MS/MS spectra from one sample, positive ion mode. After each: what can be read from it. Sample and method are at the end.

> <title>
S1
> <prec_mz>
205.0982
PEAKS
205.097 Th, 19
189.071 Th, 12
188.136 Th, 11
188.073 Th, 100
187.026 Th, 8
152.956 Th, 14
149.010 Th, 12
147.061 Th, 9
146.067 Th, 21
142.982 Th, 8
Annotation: [M+H]+ of C11H12N2O2; best candidate, uncertain: Tryptophan, NC(Cc1c[nH]c2ccccc12)C(=O)O. (p = 0.69). tR 70 s.
Peaks:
- 205.097 C11H13N2O2+ precursor
- 188.073 C11H10NO2+ (loss of NH3)
Chance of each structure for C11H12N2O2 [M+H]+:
- Tryptophan, NC(Cc1c[nH]c2ccccc12)C(=O)O (0.69)
- something else (0.31)

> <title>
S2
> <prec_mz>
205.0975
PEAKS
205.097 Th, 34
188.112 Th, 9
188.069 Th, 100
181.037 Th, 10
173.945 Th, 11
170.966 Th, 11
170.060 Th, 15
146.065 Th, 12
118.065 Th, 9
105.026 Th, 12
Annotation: C11H13N2O2+; most likely C11H12N2O2 as [M+H]+. No structure assigned. (p = 0.82). tR 71 s.
Peaks:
- 205.097 C11H13N2O2+ precursor
- 188.069 C11H10NO2+ (loss of NH3)
- 170.060 C11H8NO+ (loss of H2O + NH3)
- 118.065 C8H8N+ (loss of C3H5NO2)
Chance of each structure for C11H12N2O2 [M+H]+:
- 2-(1H-indol-3-ylmethylamino)acetic acid, O=C(O)CNCc1c[nH]c2ccccc12 (0.13)
- something else (0.87)

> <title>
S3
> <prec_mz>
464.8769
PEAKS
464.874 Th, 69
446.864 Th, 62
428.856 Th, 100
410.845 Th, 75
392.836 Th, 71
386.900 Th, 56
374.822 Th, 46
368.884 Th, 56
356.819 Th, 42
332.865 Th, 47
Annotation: Precursor loses H2O to 446.864, 2 H2O to 428.856, 3 H2O to 410.845. Formula: undetermined. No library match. tR 71 s.

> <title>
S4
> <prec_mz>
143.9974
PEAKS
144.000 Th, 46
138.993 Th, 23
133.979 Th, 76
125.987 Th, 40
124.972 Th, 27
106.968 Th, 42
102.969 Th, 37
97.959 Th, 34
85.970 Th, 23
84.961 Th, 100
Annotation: Reads as inorganic or metal-containing ion. (p = 0.80). tR 72 s.

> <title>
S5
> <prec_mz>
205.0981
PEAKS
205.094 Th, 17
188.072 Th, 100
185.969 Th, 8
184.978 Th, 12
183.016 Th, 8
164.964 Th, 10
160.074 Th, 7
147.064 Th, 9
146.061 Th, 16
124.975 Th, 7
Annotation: C11H13N2O2+; most likely C11H12N2O2 as [M+H]+. No structure assigned. A better scan would help confirm this. (p = 0.74). tR 73 s.
Peaks:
- 188.072 C11H10NO2+ (loss of NH3)
- 160.074 C10H10NO+ (loss of CH3NO)
- 146.061 C9H8NO+ (loss of C2H5NO)
Chance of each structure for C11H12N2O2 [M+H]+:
- 2-(1H-indol-3-ylmethylamino)acetic acid, O=C(O)CNCc1c[nH]c2ccccc12 (0.15)
- Tryptophan, NC(Cc1c[nH]c2ccccc12)C(=O)O (0.06)
- something else (0.79)

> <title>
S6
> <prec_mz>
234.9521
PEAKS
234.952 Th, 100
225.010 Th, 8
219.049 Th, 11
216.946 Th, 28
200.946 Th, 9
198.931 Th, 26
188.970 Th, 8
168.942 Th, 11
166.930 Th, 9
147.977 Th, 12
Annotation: Reads as inorganic or metal-containing ion. A better scan would help confirm this. (p = 0.78). tR 73 s.

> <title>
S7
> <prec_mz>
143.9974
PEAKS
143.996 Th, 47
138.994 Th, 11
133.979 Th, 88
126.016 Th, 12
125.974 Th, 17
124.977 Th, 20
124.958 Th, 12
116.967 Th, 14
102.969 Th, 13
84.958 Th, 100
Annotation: Reads as inorganic or metal-containing ion. A better scan would help confirm this. (p = 0.76). tR 73 s.

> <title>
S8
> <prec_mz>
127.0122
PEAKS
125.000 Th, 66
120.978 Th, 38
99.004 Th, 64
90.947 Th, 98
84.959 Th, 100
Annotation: Reads as inorganic or metal-containing ion. A better scan would help confirm this. (p = 0.69). tR 75 s.

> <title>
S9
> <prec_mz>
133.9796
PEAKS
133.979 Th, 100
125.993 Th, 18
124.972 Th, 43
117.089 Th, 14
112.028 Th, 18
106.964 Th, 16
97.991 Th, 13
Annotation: Reads as inorganic or metal-containing ion. A better scan would help confirm this. (p = 0.70). tR 75 s.

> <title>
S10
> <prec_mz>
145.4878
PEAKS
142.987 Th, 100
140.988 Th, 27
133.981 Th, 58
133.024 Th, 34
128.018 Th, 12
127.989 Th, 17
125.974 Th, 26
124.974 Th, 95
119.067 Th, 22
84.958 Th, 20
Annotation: Reads as inorganic or metal-containing ion. (p = 0.80). tR 76 s.

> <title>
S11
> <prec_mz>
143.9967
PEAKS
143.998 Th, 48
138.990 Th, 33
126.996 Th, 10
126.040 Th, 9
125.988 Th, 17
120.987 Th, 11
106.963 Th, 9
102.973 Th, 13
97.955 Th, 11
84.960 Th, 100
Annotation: Reads as inorganic or metal-containing ion. (p = 0.80). tR 77 s.

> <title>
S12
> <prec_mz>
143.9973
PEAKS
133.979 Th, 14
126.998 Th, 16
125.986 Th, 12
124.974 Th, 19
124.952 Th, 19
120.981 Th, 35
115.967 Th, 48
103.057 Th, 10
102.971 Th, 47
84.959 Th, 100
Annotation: Reads as inorganic or metal-containing ion. A better scan would help confirm this. (p = 0.75). tR 79 s.

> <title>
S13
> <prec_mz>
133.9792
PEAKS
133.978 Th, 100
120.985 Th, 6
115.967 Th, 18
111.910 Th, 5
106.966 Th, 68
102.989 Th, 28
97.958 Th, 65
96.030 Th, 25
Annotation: Reads as inorganic or metal-containing ion. A better scan would help confirm this. (p = 0.75). tR 81 s.

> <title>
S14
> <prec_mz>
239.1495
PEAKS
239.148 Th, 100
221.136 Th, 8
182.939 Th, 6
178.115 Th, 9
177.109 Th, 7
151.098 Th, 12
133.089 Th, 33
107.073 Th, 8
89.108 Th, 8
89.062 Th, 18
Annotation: The ion is C10H23O6+. A better scan would help confirm this. tR 87 s.

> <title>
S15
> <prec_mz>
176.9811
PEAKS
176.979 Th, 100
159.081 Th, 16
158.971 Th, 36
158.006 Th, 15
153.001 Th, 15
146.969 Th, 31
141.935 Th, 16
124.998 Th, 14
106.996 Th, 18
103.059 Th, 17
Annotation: Precursor loses H2O to 158.971, CH2O to 146.969. Formula: undetermined. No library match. tR 87 s.

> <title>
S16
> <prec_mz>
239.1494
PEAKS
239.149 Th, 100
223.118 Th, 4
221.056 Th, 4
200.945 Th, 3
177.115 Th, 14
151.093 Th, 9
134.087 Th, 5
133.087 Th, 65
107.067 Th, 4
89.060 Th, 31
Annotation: [M+H]+ of C10H22O6, probably pentaethylene glycol, OCCOCCOCCOCCOCCO. Class: Organooxygen compounds. A better scan would help confirm this. (p = 0.83). tR 88 s.
Peaks:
- 239.149 C10H23O6+ precursor
- 223.118 C9H19O6+ (loss of CH4)
- 133.087 C6H13O3+ from *CCOCCOCCO
- 89.060 C4H9O2+ from *CCOCCO
Chance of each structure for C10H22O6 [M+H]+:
- pentaethylene glycol, OCCOCCOCCOCCOCCO (0.83)
- something else (0.17)

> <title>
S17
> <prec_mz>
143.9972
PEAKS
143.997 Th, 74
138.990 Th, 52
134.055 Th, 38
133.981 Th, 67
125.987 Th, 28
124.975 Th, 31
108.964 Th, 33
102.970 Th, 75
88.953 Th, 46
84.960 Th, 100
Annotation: Reads as inorganic or metal-containing ion. (p = 0.80). tR 88 s.

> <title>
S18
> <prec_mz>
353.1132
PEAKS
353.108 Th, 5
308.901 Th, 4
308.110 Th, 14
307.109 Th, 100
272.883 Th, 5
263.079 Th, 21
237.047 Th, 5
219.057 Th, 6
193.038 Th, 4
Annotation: Best ion formula, uncertain: C19H17N2O5+. A better scan would help confirm this. (p = 0.70). tR 88 s.
Peaks:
- 307.109 C18H15N2O3+ (loss of CH2O2)

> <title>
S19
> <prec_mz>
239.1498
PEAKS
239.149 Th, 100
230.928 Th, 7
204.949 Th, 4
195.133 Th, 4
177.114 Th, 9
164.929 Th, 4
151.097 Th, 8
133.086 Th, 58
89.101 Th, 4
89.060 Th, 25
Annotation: [M+H]+ of C10H22O6, probably pentaethylene glycol, OCCOCCOCCOCCOCCO. A better scan would help confirm this. (p = 0.83). tR 89 s.
Peaks:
- 239.149 C10H23O6+ precursor
- 177.114 C8H17O4+ from *CCOCCOCCOCCO
- 151.097 C6H15O4+ from *OCCOCCOCCO
- 133.086 C6H13O3+ from *CCOCCOCCO
- 89.060 C4H9O2+ from *CCOCCO
Chance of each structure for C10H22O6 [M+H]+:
- pentaethylene glycol, OCCOCCOCCOCCOCCO (0.83)
- something else (0.17)

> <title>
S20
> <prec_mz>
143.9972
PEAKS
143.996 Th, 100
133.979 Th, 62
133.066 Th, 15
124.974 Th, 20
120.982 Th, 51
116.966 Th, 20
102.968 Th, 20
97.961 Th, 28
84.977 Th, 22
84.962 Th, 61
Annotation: Reads as inorganic or metal-containing ion. A better scan would help confirm this. (p = 0.78). tR 90 s.

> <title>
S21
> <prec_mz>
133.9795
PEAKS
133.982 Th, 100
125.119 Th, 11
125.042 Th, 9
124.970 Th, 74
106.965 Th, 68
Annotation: Reads as inorganic or metal-containing ion. A better scan would help confirm this. (p = 0.78). tR 91 s.

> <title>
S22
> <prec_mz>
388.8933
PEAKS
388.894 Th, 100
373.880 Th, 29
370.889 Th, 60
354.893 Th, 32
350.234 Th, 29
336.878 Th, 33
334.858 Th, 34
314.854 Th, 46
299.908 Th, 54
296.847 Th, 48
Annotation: Precursor loses 3 H2O to 334.858. Formula: undetermined. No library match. tR 91 s.

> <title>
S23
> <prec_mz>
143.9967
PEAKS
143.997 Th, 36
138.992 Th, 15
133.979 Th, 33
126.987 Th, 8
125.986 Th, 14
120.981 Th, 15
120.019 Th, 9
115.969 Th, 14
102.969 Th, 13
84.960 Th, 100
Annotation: Reads as inorganic or metal-containing ion. (p = 0.80). tR 92 s.

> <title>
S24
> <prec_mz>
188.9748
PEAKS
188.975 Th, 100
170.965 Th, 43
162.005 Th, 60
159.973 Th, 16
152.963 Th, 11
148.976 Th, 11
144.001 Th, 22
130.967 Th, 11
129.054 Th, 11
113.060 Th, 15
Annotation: Reads as inorganic or metal-containing ion. A better scan would help confirm this. (p = 0.78). tR 93 s.

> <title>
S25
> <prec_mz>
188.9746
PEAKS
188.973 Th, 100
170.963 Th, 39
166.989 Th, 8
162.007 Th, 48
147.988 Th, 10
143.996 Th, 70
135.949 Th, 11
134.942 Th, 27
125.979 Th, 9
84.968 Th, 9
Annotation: Reads as inorganic or metal-containing ion. A better scan would help confirm this. (p = 0.78). tR 96 s.

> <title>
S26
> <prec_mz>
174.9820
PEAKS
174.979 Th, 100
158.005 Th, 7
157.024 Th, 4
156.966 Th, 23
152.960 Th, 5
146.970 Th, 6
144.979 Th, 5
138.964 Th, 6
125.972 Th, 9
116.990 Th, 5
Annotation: Reads as inorganic or metal-containing ion. A better scan would help confirm this. (p = 0.76). tR 97 s.

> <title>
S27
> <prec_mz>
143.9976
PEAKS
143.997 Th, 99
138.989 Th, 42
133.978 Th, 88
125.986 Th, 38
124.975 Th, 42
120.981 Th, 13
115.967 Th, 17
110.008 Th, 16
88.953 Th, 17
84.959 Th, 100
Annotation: Reads as inorganic or metal-containing ion. (p = 0.80). tR 98 s.

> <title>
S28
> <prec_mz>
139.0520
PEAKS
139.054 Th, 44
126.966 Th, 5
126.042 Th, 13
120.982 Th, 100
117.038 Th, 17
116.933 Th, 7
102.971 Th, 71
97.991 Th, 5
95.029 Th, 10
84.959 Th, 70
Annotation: Reads as inorganic or metal-containing ion. (p = 0.80). tR 99 s.

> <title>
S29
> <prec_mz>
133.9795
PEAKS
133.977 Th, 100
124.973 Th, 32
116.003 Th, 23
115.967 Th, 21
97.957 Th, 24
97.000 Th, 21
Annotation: Reads as inorganic or metal-containing ion. A better scan would help confirm this. (p = 0.76). tR 100 s.

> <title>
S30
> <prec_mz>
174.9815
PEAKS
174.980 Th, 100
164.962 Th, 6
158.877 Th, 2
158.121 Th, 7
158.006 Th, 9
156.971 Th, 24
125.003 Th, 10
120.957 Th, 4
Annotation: Reads as inorganic or metal-containing ion. A better scan would help confirm this. (p = 0.78). tR 101 s.

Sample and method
Sample origin: Homo sapiens
Acquired on: maXis
Clinical group: healthy
Extract: ethanol-water 1:1
Material: facial skin swab
Method: C18 reverse phase, ESI positive, maXis
Study: Shiseido skin samples
Keywords: skin, beauty products
Accession: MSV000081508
